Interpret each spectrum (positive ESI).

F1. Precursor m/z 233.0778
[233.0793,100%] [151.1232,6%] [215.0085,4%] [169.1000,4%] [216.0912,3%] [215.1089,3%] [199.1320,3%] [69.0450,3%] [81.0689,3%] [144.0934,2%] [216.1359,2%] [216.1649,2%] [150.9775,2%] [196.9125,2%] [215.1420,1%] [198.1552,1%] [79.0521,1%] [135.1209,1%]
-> By mass alone: 69.0450 C3H5N2+. No formula scored well. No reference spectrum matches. tR 26 s.

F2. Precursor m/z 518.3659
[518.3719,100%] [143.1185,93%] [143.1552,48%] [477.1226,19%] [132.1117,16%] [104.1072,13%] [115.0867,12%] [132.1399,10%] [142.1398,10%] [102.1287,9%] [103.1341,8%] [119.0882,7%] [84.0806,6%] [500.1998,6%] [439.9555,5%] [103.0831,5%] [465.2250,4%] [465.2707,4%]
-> By mass alone: 143.1552 C8H19N2+, 143.1185 C7H15N2O+, 115.0867 C5H11N2O+, 104.1072 C5H14NO+, 102.1287 C6H16N+, 84.0806 C5H10N+. No formula scored well. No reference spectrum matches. tR 35 s.

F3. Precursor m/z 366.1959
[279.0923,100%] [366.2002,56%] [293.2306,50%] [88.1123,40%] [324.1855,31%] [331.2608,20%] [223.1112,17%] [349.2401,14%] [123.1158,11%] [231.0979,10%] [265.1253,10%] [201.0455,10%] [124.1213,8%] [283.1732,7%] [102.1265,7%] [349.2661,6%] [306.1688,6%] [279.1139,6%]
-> Precursor loses C2H2O to 324.1855. By mass alone: 88.1123 C5H14N+. No formula scored well. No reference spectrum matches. tR 53 s.

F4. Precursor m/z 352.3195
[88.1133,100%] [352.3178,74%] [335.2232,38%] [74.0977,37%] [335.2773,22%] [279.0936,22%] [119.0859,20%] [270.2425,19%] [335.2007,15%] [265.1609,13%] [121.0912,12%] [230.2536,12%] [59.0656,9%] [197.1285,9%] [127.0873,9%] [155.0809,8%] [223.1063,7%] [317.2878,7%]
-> By mass alone: 127.0873 C6H11N2O+, 119.0859 C9H11+. No formula scored well. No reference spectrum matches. tR 60 s.

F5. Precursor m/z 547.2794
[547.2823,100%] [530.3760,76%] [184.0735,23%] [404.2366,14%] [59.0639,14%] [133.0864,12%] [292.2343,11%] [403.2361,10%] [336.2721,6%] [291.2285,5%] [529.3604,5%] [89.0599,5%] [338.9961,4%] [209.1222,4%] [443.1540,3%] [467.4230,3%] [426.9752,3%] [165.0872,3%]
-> By mass alone: 133.0864 C6H13O3+, 89.0599 C4H9O2+. Commonly read as 133.0864 (polyethylene glycol unit), though other structures fit. No formula scored well. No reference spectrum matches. tR 89 s.

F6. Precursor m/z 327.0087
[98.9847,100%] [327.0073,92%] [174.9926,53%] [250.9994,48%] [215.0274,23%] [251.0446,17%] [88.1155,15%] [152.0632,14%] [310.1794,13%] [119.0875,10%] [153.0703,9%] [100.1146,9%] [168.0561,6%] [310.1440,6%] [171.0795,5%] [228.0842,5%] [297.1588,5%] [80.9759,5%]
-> Composition C9H19Cl3O4P+; not identified further. A better scan would help confirm this. tR 91 s.

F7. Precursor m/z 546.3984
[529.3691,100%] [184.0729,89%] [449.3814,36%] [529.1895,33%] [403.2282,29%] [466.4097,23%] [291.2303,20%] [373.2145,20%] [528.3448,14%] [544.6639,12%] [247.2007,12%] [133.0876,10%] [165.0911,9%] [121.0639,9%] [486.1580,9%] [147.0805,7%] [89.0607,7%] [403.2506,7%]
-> By mass alone: 89.0607 C4H9O2+. No formula scored well. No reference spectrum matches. tR 92 s.

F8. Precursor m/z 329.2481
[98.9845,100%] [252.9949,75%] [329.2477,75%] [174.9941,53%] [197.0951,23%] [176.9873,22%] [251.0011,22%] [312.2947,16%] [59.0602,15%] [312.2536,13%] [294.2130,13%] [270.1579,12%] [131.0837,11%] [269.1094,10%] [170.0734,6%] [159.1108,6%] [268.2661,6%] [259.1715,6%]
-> Precursor loses H2O + NH3 to 294.2130. By mass alone: 59.0602 C2H7N2+. No formula scored well. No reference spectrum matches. tR 98 s.

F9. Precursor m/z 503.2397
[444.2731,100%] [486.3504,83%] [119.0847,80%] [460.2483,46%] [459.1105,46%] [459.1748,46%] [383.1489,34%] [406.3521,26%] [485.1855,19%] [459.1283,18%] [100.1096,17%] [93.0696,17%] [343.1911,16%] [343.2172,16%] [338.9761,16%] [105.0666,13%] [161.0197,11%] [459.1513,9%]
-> By mass alone: 93.0696 C7H9+. No formula scored well. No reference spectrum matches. tR 99 s.

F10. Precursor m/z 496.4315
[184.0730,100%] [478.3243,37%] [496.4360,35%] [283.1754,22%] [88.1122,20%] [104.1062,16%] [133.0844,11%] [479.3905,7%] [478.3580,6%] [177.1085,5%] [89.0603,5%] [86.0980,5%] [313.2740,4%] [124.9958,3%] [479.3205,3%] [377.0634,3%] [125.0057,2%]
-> By mass alone: 104.1062 C5H14NO+, 88.1122 C5H14N+. Commonly read as 104.1062 (choline), though other structures fit. No formula scored well. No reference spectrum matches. tR 116 s.

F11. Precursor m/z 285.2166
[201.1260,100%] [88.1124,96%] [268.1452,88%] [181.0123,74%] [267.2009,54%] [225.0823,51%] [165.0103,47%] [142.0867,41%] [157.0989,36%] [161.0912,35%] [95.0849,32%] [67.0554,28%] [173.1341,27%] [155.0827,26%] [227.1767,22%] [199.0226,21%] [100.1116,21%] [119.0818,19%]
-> By mass alone: 161.0912 C6H13N2O3+, 142.0867 C7H12NO2+, 100.1116 C6H14N+, 95.0849 C7H11+, 88.1124 C5H14N+, 67.0554 C5H7+. No formula scored well. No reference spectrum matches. tR 137 s.

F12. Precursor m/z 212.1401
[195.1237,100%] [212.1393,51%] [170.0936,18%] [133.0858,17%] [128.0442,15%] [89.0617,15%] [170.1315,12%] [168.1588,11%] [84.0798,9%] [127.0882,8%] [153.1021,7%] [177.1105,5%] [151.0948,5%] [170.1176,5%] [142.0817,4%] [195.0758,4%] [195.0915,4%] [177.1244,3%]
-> Precursor loses C3H6 to 170.0936. By mass alone: 84.0798 C5H10N+. No formula scored well. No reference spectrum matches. tR 144 s.

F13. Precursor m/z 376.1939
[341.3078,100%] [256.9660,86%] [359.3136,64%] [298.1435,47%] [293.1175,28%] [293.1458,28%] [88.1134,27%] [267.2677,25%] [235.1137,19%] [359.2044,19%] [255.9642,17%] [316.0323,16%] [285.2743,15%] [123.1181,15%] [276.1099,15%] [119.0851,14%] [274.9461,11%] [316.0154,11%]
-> By mass alone: 123.1181 C9H15+, 119.0851 C9H11+. No formula scored well. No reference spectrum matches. tR 176 s.

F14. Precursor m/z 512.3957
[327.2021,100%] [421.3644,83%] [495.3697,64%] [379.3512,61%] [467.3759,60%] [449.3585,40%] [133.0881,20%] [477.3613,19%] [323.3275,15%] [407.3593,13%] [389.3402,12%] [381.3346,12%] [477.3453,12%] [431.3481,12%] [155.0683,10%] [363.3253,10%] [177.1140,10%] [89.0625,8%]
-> Precursor loses NH3 to 495.3697, H2O + NH3 to 477.3613, CH3NO to 467.3759. No formula scored well. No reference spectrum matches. tR 230 s.

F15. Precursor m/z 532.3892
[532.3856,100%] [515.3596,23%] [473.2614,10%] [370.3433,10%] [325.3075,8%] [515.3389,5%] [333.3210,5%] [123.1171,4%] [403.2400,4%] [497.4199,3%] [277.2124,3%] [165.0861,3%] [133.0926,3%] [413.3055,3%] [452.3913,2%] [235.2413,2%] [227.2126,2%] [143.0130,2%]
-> By mass alone: 123.1171 C9H15+. No formula scored well. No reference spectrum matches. tR 240 s.

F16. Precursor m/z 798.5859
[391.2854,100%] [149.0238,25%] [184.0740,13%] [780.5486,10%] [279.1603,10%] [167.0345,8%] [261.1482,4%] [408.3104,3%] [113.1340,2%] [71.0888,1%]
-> Likely formula C24H38O4 ([2M+NH4]+, ion C48H80NO8+). Class: Benzene and substituted derivatives. Another ion of the same compound would help confirm this. (p = 0.87). tR 271 s.
Peak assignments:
- 149.0238 = C8H5O3+
- 167.0345 = C8H7O4+
- 184.0740 = C9H12O4+•
- 279.1603 = C16H23O4+
- 391.2854 = C24H39O4+

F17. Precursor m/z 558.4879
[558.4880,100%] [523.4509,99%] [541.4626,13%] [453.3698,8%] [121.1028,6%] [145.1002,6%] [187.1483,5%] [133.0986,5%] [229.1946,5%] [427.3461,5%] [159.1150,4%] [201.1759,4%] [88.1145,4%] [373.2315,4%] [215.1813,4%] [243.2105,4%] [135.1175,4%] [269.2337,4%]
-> Precursor loses NH3 to 541.4626, H2O + NH3 to 523.4509. Tentative formulas, best first: C36H64NO3+ (score 0.85, explains 54%). Assuming C36H64NO3+: assigned ions: 541.4626 C36H61O3+, 523.4509 C36H59O2+, 229.1946 C17H25+, 187.1483 C14H19+. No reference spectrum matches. tR 276 s.

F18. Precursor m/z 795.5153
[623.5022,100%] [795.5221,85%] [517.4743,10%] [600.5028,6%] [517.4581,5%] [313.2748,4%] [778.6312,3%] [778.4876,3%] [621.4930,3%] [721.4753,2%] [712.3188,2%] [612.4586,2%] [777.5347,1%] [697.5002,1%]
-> Ion formula probably C44H76O10P+. tR 312 s.

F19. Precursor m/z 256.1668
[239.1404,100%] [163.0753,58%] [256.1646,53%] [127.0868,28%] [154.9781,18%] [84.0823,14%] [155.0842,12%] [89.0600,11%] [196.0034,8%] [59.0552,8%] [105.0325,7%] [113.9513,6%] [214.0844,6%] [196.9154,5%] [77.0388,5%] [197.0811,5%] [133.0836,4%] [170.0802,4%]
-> Ion formula probably C12H22N3O3+. A better scan would help confirm this. (p = 0.74). tR 314 s.
Peak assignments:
- 77.0388 = C6H5+
- 127.0868 = C6H11N2O+
- 163.0753 = C10H11O2+ (loss of C2H11N3O)
- 170.0802 = C8H12NO3+ (loss of C4H10N2)
- 239.1404 = C12H19N2O3+ (loss of NH3)
- 256.1646 = C12H22N3O3+ precursor

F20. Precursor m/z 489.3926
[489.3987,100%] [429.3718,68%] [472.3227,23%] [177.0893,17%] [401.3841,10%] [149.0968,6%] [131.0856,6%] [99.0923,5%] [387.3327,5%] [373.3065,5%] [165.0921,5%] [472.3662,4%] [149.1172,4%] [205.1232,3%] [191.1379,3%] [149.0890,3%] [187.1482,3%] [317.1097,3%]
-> Precursor loses C2H4O2 to 429.3718. By mass alone: 165.0921 C10H13O2+, 149.1172 C7H17O3+, 149.0968 C10H13O+, 131.0856 C10H11+, 99.0923 C5H11N2+. No formula scored well. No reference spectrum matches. tR 352 s.

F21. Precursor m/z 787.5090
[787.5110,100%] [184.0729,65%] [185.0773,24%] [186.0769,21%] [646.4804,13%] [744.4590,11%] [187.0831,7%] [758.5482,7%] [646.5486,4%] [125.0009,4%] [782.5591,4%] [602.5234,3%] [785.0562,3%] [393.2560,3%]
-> Ion formula probably C43H74NNaO8P+. The selected precursor is its M+1 isotope peak. (p = 0.67). tR 382 s.

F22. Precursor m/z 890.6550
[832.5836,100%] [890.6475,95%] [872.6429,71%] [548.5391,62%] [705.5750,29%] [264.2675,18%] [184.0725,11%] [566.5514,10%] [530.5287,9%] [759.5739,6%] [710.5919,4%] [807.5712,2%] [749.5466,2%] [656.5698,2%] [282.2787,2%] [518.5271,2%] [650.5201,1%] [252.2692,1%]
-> Precursor loses H2O to 872.6429, C12H20O10 to 566.5514. No formula scored well. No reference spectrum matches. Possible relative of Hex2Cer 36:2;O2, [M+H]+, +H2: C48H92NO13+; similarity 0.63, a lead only. tR 385 s.

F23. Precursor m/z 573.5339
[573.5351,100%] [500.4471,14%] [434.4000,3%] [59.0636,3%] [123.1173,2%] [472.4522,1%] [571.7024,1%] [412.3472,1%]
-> Tentative formulas, best first: C37H69N2O2+ (score 0.62, explains 71%). Top candidate: [M+H]+ of C37H68N2O2. Assuming C37H69N2O2+: fragment formulas: 500.4471 C33H58NO2+, 472.4522 C32H58NO+, 434.4000 C28H52NO2+, 123.1173 C9H15+. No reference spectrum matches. tR 437 s.

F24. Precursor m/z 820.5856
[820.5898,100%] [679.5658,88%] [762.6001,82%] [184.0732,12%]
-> Ion formula probably C47H83NO8P+. Class: Glycerophospholipids. (p = 0.88). tR 451 s.
Peak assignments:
- 184.0732 = C5H15NO4P+
- 679.5658 = C45H75O4+
- 820.5898 = C47H83NO8P+ precursor

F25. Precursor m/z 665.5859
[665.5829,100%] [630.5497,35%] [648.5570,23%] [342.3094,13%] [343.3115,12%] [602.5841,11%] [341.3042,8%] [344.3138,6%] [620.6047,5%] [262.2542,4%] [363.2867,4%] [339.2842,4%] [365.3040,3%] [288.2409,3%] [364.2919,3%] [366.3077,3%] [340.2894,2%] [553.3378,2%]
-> Precursor loses NH3 to 648.5570, H2O + NH3 to 630.5497. No formula scored well. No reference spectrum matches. tR 485 s.

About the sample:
Organism: Mus musculus
Enos background: +/+
Material: retina
Genotype: db/m
Health: control
Data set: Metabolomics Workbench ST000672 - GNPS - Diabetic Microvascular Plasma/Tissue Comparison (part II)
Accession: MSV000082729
